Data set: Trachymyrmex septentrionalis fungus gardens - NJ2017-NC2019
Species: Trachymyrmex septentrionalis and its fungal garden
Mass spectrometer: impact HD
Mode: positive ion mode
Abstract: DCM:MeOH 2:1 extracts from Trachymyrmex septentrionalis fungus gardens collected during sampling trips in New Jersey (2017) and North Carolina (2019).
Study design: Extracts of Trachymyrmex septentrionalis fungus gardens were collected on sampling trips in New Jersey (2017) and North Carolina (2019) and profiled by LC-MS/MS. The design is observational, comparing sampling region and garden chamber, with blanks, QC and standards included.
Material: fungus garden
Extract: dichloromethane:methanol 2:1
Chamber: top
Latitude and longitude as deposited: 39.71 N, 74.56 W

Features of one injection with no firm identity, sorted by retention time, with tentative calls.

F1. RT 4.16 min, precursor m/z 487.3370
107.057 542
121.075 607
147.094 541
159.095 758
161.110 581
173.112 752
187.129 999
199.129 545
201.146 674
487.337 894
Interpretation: Unknown.

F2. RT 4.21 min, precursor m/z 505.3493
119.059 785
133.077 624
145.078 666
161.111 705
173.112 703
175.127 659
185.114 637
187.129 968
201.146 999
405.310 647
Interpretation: Unknown.

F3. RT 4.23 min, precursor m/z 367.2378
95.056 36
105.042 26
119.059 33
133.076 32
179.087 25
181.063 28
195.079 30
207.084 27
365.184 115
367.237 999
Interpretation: Fragments with one fitting formula: 133.076 C8H9N2+.

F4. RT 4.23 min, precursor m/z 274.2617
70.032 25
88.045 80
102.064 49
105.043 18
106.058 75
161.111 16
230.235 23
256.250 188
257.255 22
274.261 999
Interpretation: Neutral losses: H2O to 256.250.

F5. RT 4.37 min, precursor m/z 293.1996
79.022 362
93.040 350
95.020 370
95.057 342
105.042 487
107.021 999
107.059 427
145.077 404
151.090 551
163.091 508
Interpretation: Unknown.

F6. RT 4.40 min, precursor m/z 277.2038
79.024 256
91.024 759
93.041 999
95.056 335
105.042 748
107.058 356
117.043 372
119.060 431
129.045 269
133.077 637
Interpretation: Unknown.

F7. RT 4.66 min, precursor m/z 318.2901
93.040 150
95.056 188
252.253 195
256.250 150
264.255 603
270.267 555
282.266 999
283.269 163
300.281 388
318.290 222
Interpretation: Unassigned.

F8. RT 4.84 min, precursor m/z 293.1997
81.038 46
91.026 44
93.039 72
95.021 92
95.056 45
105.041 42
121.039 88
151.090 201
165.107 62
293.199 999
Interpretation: Unassigned.

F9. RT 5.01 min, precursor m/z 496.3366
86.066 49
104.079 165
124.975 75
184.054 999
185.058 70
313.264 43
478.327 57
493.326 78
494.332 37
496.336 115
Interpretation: Tentative formulas, best first: C30H46N3OS+ (score 0.16, explains 44%).

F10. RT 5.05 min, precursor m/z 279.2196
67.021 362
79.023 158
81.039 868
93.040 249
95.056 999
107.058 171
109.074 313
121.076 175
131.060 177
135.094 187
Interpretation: Fragments with one fitting formula: 121.076 C7H9N2+.

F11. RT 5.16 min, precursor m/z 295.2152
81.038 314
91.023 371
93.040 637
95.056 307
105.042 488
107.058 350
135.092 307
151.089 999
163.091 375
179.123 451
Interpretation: No confident match or formula.

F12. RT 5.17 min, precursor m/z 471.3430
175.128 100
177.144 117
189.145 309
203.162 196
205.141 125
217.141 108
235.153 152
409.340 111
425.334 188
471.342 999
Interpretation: Unassigned.

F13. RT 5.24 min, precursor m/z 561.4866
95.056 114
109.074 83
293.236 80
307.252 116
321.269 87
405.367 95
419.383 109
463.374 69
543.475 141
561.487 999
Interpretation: Neutral losses: H2O to 543.475.

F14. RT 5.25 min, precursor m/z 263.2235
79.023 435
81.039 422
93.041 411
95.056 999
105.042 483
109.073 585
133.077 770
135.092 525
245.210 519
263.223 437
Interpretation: Fragments with one fitting formula: 135.092 C8H11N2+.

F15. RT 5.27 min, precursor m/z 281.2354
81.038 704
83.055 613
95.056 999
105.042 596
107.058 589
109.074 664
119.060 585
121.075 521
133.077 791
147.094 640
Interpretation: Unknown.
